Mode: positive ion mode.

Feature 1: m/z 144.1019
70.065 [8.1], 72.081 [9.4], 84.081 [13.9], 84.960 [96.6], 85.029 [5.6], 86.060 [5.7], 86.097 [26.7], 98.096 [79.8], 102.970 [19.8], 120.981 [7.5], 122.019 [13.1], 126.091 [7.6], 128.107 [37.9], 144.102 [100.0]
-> Composition C7H14NO2+; not identified further. RT 0.3 min.

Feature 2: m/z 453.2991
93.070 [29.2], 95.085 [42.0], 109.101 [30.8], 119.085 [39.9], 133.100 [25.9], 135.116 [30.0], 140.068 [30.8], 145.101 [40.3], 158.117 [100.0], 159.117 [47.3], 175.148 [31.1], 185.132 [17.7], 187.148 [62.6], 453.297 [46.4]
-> Composition C29H41O4+; not identified further. RT 4.8 min.
Annotated peaks: m/z 93.070 C7H9+; m/z 95.085 C7H11+; m/z 109.101 C8H13+; m/z 119.085 C9H11+; m/z 133.100 C10H13+; m/z 135.116 C10H15+; m/z 145.101 C11H13+; m/z 159.117 C12H15+; m/z 175.148 C13H19+; m/z 185.132 C14H17+; m/z 187.148 C14H19+; m/z 453.297 precursor

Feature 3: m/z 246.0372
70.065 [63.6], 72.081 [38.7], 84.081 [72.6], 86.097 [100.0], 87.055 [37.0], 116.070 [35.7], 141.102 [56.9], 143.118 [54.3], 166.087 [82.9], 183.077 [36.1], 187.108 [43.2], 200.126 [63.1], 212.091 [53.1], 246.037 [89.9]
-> Composition C10H9NNaO5+; not identified further. This ion alone may not settle the call. Much of the strong signal is not assigned to this ion. RT 0.5 min.

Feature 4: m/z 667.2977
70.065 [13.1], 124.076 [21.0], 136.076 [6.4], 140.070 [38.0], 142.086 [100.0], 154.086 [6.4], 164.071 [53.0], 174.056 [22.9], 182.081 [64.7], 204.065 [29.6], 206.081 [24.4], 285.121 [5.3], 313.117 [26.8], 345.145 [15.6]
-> Low-mass fragments fit 154.086 C8H12NO2+, 142.086 C7H12NO2+, 136.076 C8H10NO+, 124.076 C7H10NO+, 70.065 C4H8N+. Formula: undetermined. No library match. RT 2.9 min.

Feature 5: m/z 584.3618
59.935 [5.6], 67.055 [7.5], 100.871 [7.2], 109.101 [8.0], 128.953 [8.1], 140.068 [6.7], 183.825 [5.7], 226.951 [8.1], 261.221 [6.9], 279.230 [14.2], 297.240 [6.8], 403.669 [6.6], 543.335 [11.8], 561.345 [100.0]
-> Low-mass fragments fit 109.101 C8H13+, 67.055 C5H7+. Formula: undetermined. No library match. RT 7.1 min.

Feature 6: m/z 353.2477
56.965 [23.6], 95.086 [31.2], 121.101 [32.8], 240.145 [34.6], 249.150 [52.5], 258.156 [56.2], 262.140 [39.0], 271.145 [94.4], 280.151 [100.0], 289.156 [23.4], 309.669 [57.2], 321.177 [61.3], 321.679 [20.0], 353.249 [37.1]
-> Ion formula probably C24H33O2+. A better scan would help confirm this. Much of the strong signal is not assigned to this ion. RT 4.7 min.

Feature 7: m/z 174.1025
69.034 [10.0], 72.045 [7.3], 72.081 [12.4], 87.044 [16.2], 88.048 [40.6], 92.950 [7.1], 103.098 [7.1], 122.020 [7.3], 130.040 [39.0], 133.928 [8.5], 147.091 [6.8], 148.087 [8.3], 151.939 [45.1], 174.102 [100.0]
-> Ion formula probably C10H12N3+. The call may need more than this one scan. RT 7.5 min.

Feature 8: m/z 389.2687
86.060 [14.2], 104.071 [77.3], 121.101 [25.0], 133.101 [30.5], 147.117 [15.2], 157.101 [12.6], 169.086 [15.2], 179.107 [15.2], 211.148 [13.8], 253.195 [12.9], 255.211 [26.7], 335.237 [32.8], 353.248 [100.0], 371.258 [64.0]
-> Ion formula probably C24H37O4+. RT 3.9 min.
Annotated peaks: m/z 121.101 C9H13+; m/z 133.101 C10H13+; m/z 147.117 C11H15+; m/z 157.101 C12H13+; m/z 169.086 C9H13O3+; m/z 179.107 C11H15O2+; m/z 211.148 C16H19+ (loss of C8H18O4); m/z 253.195 C19H25+ (loss of C5H12O4); m/z 255.211 C19H27+ (loss of C5H10O4); m/z 335.237 C24H31O+ (loss of 3 H2O); m/z 353.248 C24H33O2+ (loss of 2 H2O); m/z 371.258 C24H35O3+ (loss of H2O)

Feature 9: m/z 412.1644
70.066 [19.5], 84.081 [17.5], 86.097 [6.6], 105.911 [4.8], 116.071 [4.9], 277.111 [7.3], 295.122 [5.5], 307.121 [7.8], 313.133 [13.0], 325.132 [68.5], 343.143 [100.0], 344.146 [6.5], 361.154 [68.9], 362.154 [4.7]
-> Low-mass fragments fit 86.097 C5H12N+, 84.081 C5H10N+, 70.066 C4H8N+. Ranked ion formulas (unconfirmed): C16H30NO9S+ 0.14. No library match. RT 2.4 min.

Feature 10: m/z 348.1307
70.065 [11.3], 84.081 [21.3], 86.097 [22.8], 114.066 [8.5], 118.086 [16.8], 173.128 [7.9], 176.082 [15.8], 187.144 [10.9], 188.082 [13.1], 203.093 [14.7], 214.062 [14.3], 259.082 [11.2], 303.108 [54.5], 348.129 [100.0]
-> Low-mass fragments fit 118.086 C5H12NO2+, 114.066 C4H8N3O+, 86.097 C5H12N+, 84.081 C5H10N+, 70.065 C4H8N+. Ranked ion formulas (unconfirmed): C15H18N5O5+ 0.09. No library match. RT 0.5 min.

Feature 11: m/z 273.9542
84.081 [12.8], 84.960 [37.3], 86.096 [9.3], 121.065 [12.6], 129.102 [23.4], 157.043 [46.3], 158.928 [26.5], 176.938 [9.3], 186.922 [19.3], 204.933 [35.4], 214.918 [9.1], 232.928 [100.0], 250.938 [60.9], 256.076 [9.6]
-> Likely inorganic or metal-containing ion. RT 0.7 min.

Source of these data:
Organism: Mus musculus
Mass spectrometer: Q Exactive
Preparation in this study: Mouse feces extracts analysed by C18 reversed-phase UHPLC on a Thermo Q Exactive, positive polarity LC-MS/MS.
Material: feces
Medium: normal chow diet
Genotype: Fpr1 knockout
Dataset: SEED - Fpr1
Repository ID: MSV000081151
